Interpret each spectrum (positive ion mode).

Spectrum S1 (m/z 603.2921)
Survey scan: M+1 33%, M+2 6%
91.054 (371) (C7H7+); 93.070 (327) (C7H9+); 98.984 (596) (H4O4P+); 133.101 (342) (C10H13+); 155.010 (999) (C3H8O5P+); 203.180 (299) (C15H23+); 269.225 (774) (C20H29+); 287.237 (952) (C20H31O+); 303.760 (412); 361.274 (332) (C23H37O3+)
Call: Tentative composition C29H48O11P+. Estimated probability 0.69. Elutes at 709 s. Energy setting: 40.

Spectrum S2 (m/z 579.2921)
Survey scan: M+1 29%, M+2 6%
81.070 (320) (C6H9+); 98.984 (791) (H4O4P+); 155.010 (999) (C3H8O5P+); 223.755 (181); 295.324 (239); 303.752 (624); 319.384 (189); 337.273 (793) (C21H37O3+); 498.423 (175); 553.345 (199)
Call: Tentative composition C27H48O11P+. Class: Glycerophospholipids. A better scan would help confirm this. Estimated probability 0.79. Elutes at 711 s. Energy setting: 40.

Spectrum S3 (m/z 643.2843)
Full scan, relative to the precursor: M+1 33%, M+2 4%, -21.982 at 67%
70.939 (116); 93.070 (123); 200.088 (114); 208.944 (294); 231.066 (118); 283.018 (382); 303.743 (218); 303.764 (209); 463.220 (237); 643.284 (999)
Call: Mass differences fit C6H12O6 to 463.220. Small ions: 93.070 C7H9+. Elutes at 711 s. Energy setting: 40.

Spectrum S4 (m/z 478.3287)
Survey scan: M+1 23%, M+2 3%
57.070 (45) (C4H9+); 71.073 (97); 86.096 (486) (C5H12N+); 98.984 (86) (H4O4P+); 125.000 (139) (C2H6O4P+); 163.015 (198) (C5H8O4P+); 184.074 (79); 208.942 (41); 419.256 (60) (C21H40O6P+); 478.329 (999) (C24H49NO6P+ precursor)
Call: Likely the lipid LPC 16:0 (C24H50NO7P, [M+H-H2O]+). Estimated probability 0.78. Elutes at 712 s. Energy setting: 40.

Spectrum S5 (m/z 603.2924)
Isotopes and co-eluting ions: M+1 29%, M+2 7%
67.054 (309) (C5H7+); 91.054 (309) (C7H7+); 98.984 (736) (H4O4P+); 131.086 (316) (C10H11+); 155.010 (972) (C3H8O5P+); 189.164 (380) (C14H21+); 269.226 (719) (C20H29+); 287.236 (999) (C20H31O+); 303.760 (400); 361.273 (634) (C23H37O3+)
Call: Tentative composition C29H48O11P+. Estimated probability 0.69. Elutes at 713 s. Energy setting: 40.

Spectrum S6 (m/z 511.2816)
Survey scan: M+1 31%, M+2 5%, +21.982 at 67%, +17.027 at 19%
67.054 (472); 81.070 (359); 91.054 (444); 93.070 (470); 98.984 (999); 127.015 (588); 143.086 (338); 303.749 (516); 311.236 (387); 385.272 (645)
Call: Small ions: 143.086 C11H11+, 93.070 C7H9+, 91.054 C7H7+, 81.070 C6H9+, 67.054 C5H7+. Possible markers: 91.054 (benzyl or tropylium). Elutes at 714 s. Energy setting: 40.

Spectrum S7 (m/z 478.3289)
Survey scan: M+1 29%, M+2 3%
57.070 (53) (C4H9+); 71.073 (75); 86.096 (525) (C5H12N+); 125.000 (158) (C2H6O4P+); 163.016 (219) (C5H8O4P+); 208.939 (93); 208.949 (66); 303.744 (53); 303.761 (84); 478.329 (999) (C24H49NO6P+ precursor)
Call: Tentative composition C24H49NO6P+. Estimated probability 0.77. Elutes at 716 s. Energy setting: 40.

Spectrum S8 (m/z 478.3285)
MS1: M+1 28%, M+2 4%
57.070 (77) (C4H9+); 71.073 (172); 71.086 (61) (C5H11+); 86.096 (801) (C5H12N+); 98.984 (98) (H4O4P+); 125.000 (248) (C2H6O4P+); 163.015 (330) (C5H8O4P+); 184.073 (101); 419.255 (104) (C21H40O6P+); 478.329 (999) (C24H49NO6P+ precursor)
Call: Likely the lipid LPC 16:0 (C24H50NO7P, [M+H-H2O]+). Estimated probability 0.79. Elutes at 728 s. Energy setting: 40.

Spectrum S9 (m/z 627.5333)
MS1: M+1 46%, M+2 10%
57.070 (302) (C4H9+); 67.054 (315) (C5H7+); 71.086 (265) (C5H11+); 79.054 (236) (C6H7+); 81.070 (234) (C6H9+); 85.101 (243) (C6H13+); 91.054 (498) (C7H7+); 95.085 (349) (C7H11+); 341.305 (999) (C21H41O3+); 627.533 (813) (C41H71O4+ precursor)
Call: Tentative composition C41H71O4+. Estimated probability 0.51. Elutes at 728 s. Energy setting: 40.

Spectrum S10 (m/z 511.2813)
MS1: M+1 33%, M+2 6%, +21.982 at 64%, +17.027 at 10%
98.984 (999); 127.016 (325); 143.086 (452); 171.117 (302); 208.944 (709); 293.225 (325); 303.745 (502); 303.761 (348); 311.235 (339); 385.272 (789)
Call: Small ions: 171.117 C13H15+, 143.086 C11H11+. Elutes at 733 s. Energy setting: 40.

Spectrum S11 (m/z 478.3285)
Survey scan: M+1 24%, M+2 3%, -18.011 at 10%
57.070 (31) (C4H9+); 71.073 (36); 86.096 (319) (C5H12N+); 125.000 (91) (C2H6O4P+); 163.015 (96) (C5H8O4P+); 184.073 (50); 208.945 (48); 303.748 (35); 419.256 (58) (C21H40O6P+); 478.329 (999) (C24H49NO6P+ precursor)
Call: Likely the lipid LPC 16:0 (C24H50NO7P, [M+H-H2O]+). Estimated probability 0.78. Elutes at 735 s. Energy setting: 40.

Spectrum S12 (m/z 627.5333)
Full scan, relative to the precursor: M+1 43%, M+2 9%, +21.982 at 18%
71.086 (504) (C5H11+); 79.054 (553) (C6H7+); 81.070 (484) (C6H9+); 91.054 (614) (C7H7+); 95.085 (684) (C7H11+); 105.070 (469) (C8H9+); 208.944 (588); 303.756 (486); 341.303 (999); 627.532 (890) (C41H71O4+ precursor)
Call: Tentative composition C41H71O4+. This spectrum alone may not be enough to confirm it. Estimated probability 0.68. Elutes at 735 s. Energy setting: 40.

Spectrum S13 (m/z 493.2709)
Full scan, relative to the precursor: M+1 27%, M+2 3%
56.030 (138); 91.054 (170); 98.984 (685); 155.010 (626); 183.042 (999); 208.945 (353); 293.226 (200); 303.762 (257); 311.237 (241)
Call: Candidate ion formulas, none certain: C27H42O6P+ (score 0.67, explains 73%). The first would be C27H41O6P as [M+H]+. Under C27H42O6P+: main product ions: 311.237 C22H31O+, 293.226 C22H29+, 183.042 C5H12O5P+, 155.010 C3H8O5P+, 98.984 H4O4P+, 91.054 C7H7+. Elutes at 738 s. Energy setting: 40.

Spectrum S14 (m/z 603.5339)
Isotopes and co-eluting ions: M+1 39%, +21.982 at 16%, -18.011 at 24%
55.055 (154) (C4H7+); 57.070 (162) (C4H9+); 67.054 (316) (C5H7+); 69.070 (268) (C5H9+); 81.070 (298) (C6H9+); 95.085 (144) (C7H11+); 152.869 (140); 233.813 (131); 303.747 (371); 603.534 (999) (C39H71O4+ precursor)
Call: Tentative composition C39H71O4+. Estimated probability 0.70. Elutes at 741 s. Energy setting: 40.

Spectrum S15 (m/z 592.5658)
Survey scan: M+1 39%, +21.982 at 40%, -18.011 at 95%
81.070 (39); 82.065 (143) (C5H8N+); 95.085 (51) (C7H11+); 250.252 (89) (C17H32N+); 262.252 (999) (C18H32N+); 280.262 (91); 303.744 (34); 303.761 (54); 556.544 (35); 574.552 (76)
Call: Tentatively the lipid Cer 38:2;O2 (C38H73NO3, [M+H]+). Estimated probability 0.61. Elutes at 743 s. Energy setting: 40.

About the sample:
Sample origin: Homo sapiens
Acquired on: Thermo Q Exactive HF-X Orbitrap
Method: reversed phase C18, positive mode
Treatment: beta-glucan
Material: monocytes (cultured cells)
Sample: sample source: Cultured cells; chromatography: Reversed phase; ACQUITY UPLC BEH C18 (100 x 2.1mm,1.7um)
Project: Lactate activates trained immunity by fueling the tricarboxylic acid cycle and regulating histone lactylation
